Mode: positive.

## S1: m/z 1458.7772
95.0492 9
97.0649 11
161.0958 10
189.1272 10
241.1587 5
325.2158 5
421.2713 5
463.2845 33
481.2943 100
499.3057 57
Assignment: [2M+NH4]+ of C38H56O13; a weak lead is Cucurbitacin B 2-O-beta-D-glucoside, CC(=O)OC(C)(C)C=CC(=O)C(C)(O)C1C(O)CC2(C)C3CC=C4C(CC(OC5OC(CO)C(O)C(O)C5O)C(=O)C4(C)C)C3(C)C(=O)CC12C or something close to it. This ion alone may not settle the call. Estimated probability 0.67. It comes off at 3.7 min.
Peak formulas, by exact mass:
499.3057: C30H43O6+
481.2943: C30H41O5+
463.2845: C30H39O4+
325.2158: C22H29O2+
241.1587: C17H21O+
189.1272: C13H17O+
161.0958: C11H13O+
97.0649: C6H9O+
95.0492: C6H7O+

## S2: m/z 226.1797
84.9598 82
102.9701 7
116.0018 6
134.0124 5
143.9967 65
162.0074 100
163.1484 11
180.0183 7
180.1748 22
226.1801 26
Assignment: Ion formula probably C13H24NO2+. Much of the strong signal is not assigned to this ion. It comes off at 3.7 min.

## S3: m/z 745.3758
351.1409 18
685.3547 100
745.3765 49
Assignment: Likely Arvenin II, CC(=O)OC(C)(C)CCC(=O)C(C)(O)C1C(O)CC2(C)C3CC=C4C(CC(OC5OC(CO)C(O)C(O)C5O)C(=O)C4(C)C)C3(C)C(=O)CC12C or a close isomer (C38H58O13, [M+Na]+). Estimated probability 0.74. It comes off at 3.7 min.
Peak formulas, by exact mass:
745.3765: precursor
685.3547: C36H54NaO11+ (loss of C2H4O2)
351.1409: C16H24NaO7+
Ranked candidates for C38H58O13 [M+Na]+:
Arvenin II, CC(=O)OC(C)(C)CCC(=O)C(C)(O)C1C(O)CC2(C)C3CC=C4C(CC(OC5OC(CO)C(O)C(O)C5O)C(=O)C4(C)C)C3(C)C(=O)CC12C 0.47
something else 0.53

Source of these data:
Sample origin: Cucumis melo
MS platform: q-exactive
Study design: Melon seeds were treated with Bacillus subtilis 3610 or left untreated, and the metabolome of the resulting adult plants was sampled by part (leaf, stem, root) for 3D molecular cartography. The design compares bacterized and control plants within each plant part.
Sample: material: root; treatment: untreated seeds (control); time: 45 days plant
Dataset: Bacterized plants 2 - control and 3610
